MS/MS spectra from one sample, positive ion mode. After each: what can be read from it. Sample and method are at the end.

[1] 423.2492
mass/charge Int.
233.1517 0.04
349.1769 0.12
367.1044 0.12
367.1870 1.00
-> Losses from the precursor: C4H8 to 367.1870. Candidate ion formulas, none certain: C27H35O4+ (75% of fragment height). Under C27H35O4+: peaks explained: 367.1870 C23H27O4+, 349.1769 C23H25O3+. RT 1875 s.

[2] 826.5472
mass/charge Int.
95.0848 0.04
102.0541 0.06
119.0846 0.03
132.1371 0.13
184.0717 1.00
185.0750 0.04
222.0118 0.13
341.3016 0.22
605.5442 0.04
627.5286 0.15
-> Low-mass fragments fit 132.1371 C7H18NO+, 102.0541 C4H8NO2+. RT 1860 s.

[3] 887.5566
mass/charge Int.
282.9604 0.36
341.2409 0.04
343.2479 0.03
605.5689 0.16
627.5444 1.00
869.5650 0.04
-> Probably PI 38:4, C47H83O13P, as [M+H]+. This scan alone may not settle the call. (p = 0.73). RT 1827 s.
Peak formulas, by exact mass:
341.2409: C16H38O5P+

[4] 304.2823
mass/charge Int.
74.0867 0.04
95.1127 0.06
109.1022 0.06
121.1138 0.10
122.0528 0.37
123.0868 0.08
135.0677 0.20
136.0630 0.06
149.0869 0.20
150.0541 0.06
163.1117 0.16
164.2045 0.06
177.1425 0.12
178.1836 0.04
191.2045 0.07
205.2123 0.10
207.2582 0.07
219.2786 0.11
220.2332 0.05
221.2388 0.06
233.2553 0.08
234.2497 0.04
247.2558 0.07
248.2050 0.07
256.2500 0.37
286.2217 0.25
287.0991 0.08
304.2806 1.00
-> Tentative composition C17H38NO3+. This scan alone may not settle the call. RT 1824 s.

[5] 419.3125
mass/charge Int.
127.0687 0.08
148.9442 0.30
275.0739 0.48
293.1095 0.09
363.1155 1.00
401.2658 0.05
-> Ion formula C26H43O4+; adduct and structure open. This scan alone may not settle the call. Much of the strong signal is not assigned to this ion. RT 1847 s.

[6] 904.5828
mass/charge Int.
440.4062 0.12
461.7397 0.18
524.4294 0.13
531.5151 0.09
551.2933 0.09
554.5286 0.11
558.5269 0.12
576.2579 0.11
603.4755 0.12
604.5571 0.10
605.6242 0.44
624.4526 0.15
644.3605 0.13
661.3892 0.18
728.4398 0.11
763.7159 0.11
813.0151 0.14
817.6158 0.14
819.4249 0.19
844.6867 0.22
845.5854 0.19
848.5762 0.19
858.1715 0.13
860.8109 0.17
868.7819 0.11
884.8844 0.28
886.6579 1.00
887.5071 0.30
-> Tentative composition C47H87NO13P+. RT 1857 s.

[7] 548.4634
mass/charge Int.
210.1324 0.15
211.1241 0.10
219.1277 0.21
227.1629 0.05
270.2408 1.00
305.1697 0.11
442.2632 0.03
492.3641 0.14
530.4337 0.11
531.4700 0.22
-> Tentative composition C34H62NO4+. This scan alone may not settle the call. (p = 0.73). RT 1828 s.
Peak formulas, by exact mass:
270.2408: C16H32NO2+
227.1629: C13H23O3+

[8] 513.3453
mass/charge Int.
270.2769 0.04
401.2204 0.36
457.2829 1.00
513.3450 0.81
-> Tentative composition C32H50O3P+. (p = 0.72). RT 1826 s.
Peak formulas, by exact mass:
513.3450: C32H50O3P+ precursor
457.2829: C28H42O3P+
401.2204: C24H34O3P+
Candidates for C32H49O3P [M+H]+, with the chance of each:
CC(C)COp1oc2c(C(C)(C)C)cc(C(C)(C)C)cc2c2cc(C(C)(C)C)cc(C(C)(C)C)c2o1, p=12%
CCCCOp1oc2c(C(C)(C)C)cc(C(C)(C)C)cc2c2cc(C(C)(C)C)cc(C(C)(C)C)c2o1 (in silico), p=8%
CC(C)COp1oc2c(CC(C)C)cc(CC(C)C)cc2c2cc(CC(C)C)cc(CC(C)C)c2o1, p=4%
other, p=76%

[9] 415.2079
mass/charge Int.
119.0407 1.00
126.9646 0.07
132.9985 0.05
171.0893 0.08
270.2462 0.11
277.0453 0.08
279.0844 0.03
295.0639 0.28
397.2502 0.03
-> Tentative composition C24H31O6+. This scan alone may not settle the call. Much of the strong signal is not assigned to this ion. RT 1862 s.

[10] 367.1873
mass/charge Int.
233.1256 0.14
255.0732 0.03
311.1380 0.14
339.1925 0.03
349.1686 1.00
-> Ion formula C23H27O4+; adduct and structure open. This scan alone may not settle the call. Much of the strong signal is not assigned to this ion. RT 1875 s.

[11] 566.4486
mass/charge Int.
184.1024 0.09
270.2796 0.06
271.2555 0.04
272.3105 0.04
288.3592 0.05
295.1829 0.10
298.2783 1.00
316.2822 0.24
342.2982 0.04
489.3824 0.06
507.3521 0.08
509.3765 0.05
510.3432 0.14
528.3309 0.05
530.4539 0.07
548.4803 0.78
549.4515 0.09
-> Ion formula C30H65NO6P+; adduct and structure open. This scan alone may not settle the call. RT 1883 s.

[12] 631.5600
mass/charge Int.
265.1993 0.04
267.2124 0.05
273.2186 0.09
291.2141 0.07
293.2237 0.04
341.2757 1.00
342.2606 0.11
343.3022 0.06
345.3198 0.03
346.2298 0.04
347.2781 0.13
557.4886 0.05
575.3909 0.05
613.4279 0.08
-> Ion formula C41H75O4+; adduct and structure open. This scan alone may not settle the call. Much of the strong signal is not assigned to this ion. RT 1822 s.

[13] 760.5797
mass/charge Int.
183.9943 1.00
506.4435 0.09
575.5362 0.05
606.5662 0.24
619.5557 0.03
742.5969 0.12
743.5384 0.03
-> Ion formula C42H83NO8P+; adduct and structure open. This scan alone may not settle the call. RT 1845 s.

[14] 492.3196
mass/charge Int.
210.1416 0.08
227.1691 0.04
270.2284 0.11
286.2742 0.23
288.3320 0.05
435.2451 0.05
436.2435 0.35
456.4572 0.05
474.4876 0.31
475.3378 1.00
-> Tentative composition C28H47NO4P+. This ion alone may not settle the call. RT 1816 s.

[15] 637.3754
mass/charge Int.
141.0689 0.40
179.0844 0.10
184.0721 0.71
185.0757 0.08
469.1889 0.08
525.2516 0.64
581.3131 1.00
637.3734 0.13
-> Losses from the precursor: C4H8 to 581.3131. Low-mass fragments fit 141.0689 C11H9+. RT 1837 s.

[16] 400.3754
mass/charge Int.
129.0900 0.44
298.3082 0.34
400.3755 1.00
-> Tentative composition C24H50NO3+. (p = 0.74). RT 1806 s.
Peak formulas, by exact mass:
400.3755: C24H50NO3+ precursor
298.3082: C19H40NO+
129.0900: C7H13O2+

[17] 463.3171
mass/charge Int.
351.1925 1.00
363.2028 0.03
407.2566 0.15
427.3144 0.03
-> Losses from the precursor: C4H8 to 407.2566. Candidate ion formulas, none certain: C31H43O3+ (81% of fragment height). Under C31H43O3+: peaks explained: 407.2566 C27H35O3+, 351.1925 C23H27O3+. RT 1835 s.

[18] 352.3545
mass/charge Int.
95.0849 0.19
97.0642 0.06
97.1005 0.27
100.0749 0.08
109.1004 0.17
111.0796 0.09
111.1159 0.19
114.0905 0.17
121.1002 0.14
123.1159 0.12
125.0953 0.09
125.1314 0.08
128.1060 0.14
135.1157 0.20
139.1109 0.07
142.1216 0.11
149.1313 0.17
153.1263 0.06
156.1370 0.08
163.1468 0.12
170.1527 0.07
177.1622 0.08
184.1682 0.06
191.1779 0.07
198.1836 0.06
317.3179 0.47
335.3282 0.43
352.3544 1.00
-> Tentatively the lipid FA 23:1 amide (C23H45NO, [M+H]+). (p = 0.52). RT 1884 s.
Peak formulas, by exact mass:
352.3544: C23H46NO+ precursor
335.3282: C23H43O+
317.3179: C23H41+
198.1836: C12H24NO+
191.1779: C14H23+
184.1682: C11H22NO+
177.1622: C13H21+
170.1527: C10H20NO+
163.1468: C12H19+
156.1370: C9H18NO+
153.1263: C10H17O+
149.1313: C11H17+
142.1216: C8H16NO+
139.1109: C9H15O+
135.1157: C10H15+
128.1060: C7H14NO+
125.1314: C9H17+
125.0953: C8H13O+
123.1159: C9H15+
121.1002: C9H13+
114.0905: C6H12NO+
111.1159: C8H15+
111.0796: C7H11O+
109.1004: C8H13+
100.0749: C5H10NO+
97.1005: C7H13+
97.0642: C6H9O+
95.0849: C7H11+

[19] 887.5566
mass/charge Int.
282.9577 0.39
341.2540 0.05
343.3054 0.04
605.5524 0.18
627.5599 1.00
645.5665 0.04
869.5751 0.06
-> Tentatively the lipid PI 38:4 (C47H83O13P, [M+H]+). This scan alone may not settle the call. (p = 0.68). RT 1887 s.

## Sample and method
Source: Homo sapiens
Mass spectrometer: LTQ Orbitrap Velos
Preparation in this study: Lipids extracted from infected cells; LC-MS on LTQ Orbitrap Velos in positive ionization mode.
Run details: dose: MOI 5; material: cells; method: lipidomics, positive ionization, LTQ Orbitrap Velos; strain: 2B4; time: 12 h post-infection; treatment: icSARS-CoV delta ORF6 mutant infection
Project: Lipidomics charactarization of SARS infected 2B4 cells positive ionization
